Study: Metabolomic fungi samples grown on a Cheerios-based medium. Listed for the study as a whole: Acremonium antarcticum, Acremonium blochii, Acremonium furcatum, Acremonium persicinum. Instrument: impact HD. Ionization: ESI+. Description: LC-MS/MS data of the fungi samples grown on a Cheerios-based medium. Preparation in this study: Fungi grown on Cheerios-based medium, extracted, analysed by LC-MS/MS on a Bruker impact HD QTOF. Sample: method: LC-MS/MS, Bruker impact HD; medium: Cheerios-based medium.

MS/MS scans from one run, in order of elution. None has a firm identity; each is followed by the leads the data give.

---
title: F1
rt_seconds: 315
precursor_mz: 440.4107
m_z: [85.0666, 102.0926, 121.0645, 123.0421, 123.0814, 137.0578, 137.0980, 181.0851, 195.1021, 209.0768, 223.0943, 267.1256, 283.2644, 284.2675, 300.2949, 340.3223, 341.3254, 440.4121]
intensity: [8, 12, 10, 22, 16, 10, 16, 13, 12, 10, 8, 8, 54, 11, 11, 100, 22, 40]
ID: Fragment formulas: 340.3223 C21H42NO2+, 283.2644 C18H35O2+, 137.0980 C9H13O+. Tentative composition C27H54NO3+.

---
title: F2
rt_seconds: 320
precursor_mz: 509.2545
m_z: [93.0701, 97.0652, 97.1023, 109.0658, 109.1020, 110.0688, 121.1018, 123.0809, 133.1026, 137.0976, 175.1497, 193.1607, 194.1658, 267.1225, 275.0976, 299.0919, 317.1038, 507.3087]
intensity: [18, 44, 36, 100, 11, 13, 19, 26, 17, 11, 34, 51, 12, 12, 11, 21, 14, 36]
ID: Small ions: 137.0976 C9H13O+, 133.1026 C10H13+, 121.1018 C9H13+, 109.1020 C8H13+, 109.0658 C7H9O+, 97.1023 C7H13+, 93.0701 C7H9+.

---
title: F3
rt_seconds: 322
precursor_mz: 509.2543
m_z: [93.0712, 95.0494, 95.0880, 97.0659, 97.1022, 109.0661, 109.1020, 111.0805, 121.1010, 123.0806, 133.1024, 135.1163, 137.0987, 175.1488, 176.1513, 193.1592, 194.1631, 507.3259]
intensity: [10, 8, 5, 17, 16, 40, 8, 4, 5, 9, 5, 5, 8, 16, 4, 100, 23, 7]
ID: Small ions: 109.1020 C8H13+, 109.0661 C7H9O+, 97.1022 C7H13+, 97.0659 C6H9O+, 93.0712 C7H9+.

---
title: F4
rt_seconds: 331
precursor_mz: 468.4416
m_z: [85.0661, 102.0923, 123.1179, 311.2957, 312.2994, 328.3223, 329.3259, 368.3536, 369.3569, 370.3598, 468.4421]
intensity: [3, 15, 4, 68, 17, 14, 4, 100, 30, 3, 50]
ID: Peaks explained: 368.3536 C23H46NO2+, 328.3223 C20H42NO2+, 311.2957 C20H39O2+, 102.0923 C5H12NO+. [M+H]+ of C29H57NO3; a weak lead is CCCCCCCCCCCCCCCCCC(=O)OCCN1C(C)(C)CC(O)CC1(C)C or something close to it. Class: Fatty Acyls.
Chance of each structure for C29H57NO3 [M+H]+: CCCCCCCCCCCCCCCCCC(=O)OCCN1C(C)(C)CC(O)CC1(C)C (63%) | something else (37%)

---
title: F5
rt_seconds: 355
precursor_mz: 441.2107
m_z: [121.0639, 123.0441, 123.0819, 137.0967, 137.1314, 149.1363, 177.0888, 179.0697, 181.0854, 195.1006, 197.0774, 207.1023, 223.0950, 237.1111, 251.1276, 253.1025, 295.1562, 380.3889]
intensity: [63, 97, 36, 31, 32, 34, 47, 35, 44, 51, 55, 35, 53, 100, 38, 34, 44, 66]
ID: Tentative composition C20H34NaO9+. A better scan would help confirm this.

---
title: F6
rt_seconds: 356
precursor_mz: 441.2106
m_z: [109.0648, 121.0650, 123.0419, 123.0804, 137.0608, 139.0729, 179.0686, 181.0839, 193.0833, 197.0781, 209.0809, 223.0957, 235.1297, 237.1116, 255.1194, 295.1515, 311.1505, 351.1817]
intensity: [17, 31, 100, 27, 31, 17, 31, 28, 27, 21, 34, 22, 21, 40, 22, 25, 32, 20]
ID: Ion C20H34NaO9+, likely [M+Na]+ of C20H34O9; structure open. A better scan would help confirm this.

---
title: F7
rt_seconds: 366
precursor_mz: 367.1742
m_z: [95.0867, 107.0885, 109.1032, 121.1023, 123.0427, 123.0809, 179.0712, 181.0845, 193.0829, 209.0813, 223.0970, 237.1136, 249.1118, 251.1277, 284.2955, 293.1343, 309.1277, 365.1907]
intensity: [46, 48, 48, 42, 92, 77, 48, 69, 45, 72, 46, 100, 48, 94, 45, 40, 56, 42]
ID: Tentative composition C19H27O7+. A better scan would help confirm this.

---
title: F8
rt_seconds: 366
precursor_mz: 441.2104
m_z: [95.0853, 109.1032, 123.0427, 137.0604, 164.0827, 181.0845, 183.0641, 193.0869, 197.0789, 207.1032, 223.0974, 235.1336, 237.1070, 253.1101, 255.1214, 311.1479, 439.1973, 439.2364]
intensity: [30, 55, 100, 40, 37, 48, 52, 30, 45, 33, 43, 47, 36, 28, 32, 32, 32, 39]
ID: Ion C20H34NaO9+, likely [M+Na]+ of C20H34O9; structure open. A better scan would help confirm this.

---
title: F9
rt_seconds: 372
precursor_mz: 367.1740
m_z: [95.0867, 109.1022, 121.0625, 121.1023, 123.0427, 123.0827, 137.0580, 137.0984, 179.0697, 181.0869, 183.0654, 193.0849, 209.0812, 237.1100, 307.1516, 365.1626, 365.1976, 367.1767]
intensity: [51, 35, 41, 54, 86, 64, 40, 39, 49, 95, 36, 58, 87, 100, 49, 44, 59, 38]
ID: Tentative composition C19H27O7+. A better scan would help confirm this.

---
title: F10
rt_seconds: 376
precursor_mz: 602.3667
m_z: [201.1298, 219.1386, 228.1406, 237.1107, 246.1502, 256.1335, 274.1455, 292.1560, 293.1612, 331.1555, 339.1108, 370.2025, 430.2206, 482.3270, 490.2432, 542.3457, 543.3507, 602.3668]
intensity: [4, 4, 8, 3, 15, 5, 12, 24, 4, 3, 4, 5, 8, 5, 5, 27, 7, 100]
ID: Tentative composition C32H53NNaO8+.

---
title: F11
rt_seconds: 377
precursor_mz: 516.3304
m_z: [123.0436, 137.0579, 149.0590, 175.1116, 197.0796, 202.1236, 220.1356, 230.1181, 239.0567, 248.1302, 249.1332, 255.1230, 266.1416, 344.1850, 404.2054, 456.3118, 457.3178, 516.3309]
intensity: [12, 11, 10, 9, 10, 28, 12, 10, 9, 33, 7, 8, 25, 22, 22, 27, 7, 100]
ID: Ion C28H47NNaO6+, likely [M+Na]+ of C28H47NO6; structure open.

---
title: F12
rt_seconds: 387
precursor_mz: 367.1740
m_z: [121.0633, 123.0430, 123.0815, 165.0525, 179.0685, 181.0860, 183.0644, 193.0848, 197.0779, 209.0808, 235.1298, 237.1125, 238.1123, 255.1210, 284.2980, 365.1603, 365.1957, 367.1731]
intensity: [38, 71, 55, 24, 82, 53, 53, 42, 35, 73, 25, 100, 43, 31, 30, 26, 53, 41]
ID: Tentative composition C19H27O7+. A better scan would help confirm this.

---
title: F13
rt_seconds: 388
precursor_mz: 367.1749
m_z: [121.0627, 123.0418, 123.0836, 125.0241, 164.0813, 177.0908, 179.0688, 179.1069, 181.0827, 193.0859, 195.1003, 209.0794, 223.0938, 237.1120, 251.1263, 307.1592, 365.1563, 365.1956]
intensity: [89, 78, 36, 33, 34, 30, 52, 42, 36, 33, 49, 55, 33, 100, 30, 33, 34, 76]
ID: Tentative composition C19H27O7+. A better scan would help confirm this.

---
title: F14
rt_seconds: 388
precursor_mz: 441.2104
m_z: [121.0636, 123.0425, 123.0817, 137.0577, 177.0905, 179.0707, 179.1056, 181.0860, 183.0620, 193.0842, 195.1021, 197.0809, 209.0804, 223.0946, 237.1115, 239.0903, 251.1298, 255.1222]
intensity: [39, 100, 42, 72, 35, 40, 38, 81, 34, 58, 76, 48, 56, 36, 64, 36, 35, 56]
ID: Ion C20H34NaO9+, likely [M+Na]+ of C20H34O9; structure open. A better scan would help confirm this.

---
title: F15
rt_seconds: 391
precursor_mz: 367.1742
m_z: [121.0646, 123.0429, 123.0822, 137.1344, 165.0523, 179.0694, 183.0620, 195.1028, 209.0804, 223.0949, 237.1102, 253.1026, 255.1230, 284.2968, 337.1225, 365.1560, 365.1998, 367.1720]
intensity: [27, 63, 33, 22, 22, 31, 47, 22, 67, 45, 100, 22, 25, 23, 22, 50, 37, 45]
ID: Tentative composition C19H27O7+. A better scan would help confirm this.

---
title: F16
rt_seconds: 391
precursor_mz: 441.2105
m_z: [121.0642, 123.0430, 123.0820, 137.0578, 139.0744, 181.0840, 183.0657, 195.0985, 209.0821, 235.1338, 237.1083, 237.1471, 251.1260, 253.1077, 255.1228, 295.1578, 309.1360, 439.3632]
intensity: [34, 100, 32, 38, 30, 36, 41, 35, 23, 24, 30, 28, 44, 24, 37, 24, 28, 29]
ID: Ion C20H34NaO9+, likely [M+Na]+ of C20H34O9; structure open. A better scan would help confirm this.

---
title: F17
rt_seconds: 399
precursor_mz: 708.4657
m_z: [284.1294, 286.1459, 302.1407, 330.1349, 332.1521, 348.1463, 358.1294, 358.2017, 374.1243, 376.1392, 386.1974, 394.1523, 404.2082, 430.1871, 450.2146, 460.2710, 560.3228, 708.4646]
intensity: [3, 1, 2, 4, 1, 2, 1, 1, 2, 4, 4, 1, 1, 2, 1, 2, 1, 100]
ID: Tentative formulas, best first: C37H67NNaO10+ (96% of fragment height).

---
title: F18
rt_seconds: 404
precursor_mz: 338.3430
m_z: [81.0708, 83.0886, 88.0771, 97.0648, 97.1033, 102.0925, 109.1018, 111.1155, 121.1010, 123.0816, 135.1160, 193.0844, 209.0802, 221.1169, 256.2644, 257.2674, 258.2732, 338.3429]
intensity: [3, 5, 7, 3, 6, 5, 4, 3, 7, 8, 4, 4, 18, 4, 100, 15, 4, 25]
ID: Ion C22H44NO+, likely [M+H]+ of C22H43NO; structure open. A better scan would help confirm this.

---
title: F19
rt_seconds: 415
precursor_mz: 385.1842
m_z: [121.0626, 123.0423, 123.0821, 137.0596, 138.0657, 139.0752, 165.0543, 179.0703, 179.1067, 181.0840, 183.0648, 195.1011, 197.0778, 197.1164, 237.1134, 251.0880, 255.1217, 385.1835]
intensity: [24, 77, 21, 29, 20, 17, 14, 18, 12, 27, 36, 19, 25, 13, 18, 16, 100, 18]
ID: Tentative composition C17H30NaO8+.

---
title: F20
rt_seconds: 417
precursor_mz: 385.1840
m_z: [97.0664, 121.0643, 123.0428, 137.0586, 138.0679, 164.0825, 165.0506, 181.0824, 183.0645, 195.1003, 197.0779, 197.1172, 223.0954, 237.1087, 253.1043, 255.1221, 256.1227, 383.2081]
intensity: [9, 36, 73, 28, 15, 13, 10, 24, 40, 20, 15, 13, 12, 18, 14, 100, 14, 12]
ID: Tentative composition C17H30NaO8+.

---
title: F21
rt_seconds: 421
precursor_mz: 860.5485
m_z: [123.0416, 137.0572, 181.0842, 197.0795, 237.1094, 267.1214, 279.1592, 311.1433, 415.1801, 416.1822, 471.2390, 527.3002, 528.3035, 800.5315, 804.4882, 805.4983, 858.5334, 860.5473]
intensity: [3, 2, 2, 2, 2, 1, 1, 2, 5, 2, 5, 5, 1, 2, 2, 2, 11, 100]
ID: Losses from the precursor: C4H8 to 804.4882, C2H4O2 to 800.5315.

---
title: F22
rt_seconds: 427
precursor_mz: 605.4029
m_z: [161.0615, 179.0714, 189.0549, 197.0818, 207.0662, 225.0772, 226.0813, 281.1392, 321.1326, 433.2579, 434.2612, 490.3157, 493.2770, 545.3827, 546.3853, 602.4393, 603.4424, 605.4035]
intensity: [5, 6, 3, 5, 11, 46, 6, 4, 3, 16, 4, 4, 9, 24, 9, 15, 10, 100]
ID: Tentative composition C33H58NaO8+.

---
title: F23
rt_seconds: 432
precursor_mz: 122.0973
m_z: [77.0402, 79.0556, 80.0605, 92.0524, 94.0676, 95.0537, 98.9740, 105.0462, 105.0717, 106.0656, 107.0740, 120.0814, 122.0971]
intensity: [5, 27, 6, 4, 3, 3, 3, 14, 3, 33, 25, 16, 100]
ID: Assigned ions: 106.0656 C7H8N+, 79.0556 C6H7+. Ion C8H12N+, likely [M+H]+ of C8H11N; structure open.
Chance of each structure for C8H11N [M+H]+: 2,4,6-Trimethylpyridine, Cc1cc(C)nc(C)c1 (21%) | 3,5-Xylidine, Cc1cc(C)cc(N)c1 (4%) | 2,3-Xylidine, Cc1cccc(N)c1C (3%) | 2,4-Dimethylaniline, Cc1ccc(N)c(C)c1 (3%) | something else (69%)

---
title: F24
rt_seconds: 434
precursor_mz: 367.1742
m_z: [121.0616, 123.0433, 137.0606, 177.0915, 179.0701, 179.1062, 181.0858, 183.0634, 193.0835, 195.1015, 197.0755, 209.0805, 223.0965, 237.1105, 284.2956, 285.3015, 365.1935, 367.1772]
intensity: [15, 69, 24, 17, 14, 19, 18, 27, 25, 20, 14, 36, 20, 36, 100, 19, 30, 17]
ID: Tentative composition C19H27O7+. A better scan would help confirm this.

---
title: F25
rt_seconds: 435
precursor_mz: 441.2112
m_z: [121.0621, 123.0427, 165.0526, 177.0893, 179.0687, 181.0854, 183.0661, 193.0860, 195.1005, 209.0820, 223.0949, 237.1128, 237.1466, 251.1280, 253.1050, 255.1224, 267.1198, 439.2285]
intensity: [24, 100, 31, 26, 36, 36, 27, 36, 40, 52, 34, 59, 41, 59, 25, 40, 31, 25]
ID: Probably not a sample metabolite as such: magnesium adduct ion, MgC17H34N2O8Na+.
